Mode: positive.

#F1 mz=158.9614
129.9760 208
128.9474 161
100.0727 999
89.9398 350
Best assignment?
Likely inorganic or metal-containing ion. This scan alone may not settle the call. Estimated probability 0.55. tR 0.8 min.

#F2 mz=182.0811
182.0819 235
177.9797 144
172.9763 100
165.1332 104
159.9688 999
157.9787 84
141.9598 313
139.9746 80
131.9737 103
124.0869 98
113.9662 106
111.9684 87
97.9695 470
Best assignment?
Best ion formula, uncertain: C9H12NO3+. Some main peaks are unassigned, so the spectrum may be mixed. tR 0.8 min.

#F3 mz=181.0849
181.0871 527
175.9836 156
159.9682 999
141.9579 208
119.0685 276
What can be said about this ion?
Best ion formula, uncertain: C10H13O3+. tR 0.9 min.

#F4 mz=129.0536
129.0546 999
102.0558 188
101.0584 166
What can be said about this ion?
Best ion formula, uncertain: C6H9O3+. tR 1.0 min.

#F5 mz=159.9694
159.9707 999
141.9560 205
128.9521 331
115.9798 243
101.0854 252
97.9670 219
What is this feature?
Likely inorganic or metal-containing ion. Estimated probability 0.80. tR 1.6 min.

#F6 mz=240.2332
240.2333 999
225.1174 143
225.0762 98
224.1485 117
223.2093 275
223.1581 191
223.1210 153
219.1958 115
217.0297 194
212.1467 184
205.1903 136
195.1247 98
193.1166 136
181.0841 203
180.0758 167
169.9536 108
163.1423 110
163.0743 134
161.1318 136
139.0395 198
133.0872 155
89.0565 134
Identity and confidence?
Best ion formula, uncertain: C15H30NO+. This scan alone may not settle the call. Some main peaks are unassigned, so the spectrum may be mixed. tR 1.6 min.

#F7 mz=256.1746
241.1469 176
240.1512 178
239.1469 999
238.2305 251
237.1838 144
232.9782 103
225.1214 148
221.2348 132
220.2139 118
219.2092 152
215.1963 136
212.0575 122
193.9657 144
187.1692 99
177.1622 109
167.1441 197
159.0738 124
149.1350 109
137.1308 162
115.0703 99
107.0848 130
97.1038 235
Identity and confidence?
Composition C10H26NO6+; not identified further. This scan alone may not settle the call. Some main peaks are unassigned, so the spectrum may be mixed. tR 1.7 min.

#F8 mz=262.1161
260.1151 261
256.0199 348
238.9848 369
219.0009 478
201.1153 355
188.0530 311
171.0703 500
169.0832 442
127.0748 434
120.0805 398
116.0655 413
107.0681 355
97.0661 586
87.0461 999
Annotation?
Best ion formula, uncertain: C13H16N3O3+. This scan alone may not settle the call. tR 2.0 min.

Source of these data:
Organism: Homo sapiens
Mass spectrometer: maXis
Preparation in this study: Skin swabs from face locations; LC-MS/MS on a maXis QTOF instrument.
Material: facial skin swab
Treatment: Colgate facial cleanser
Time: day 14, 88 hours after use
Dataset: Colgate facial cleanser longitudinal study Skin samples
Keywords: Facial cleanser, skin, temporal
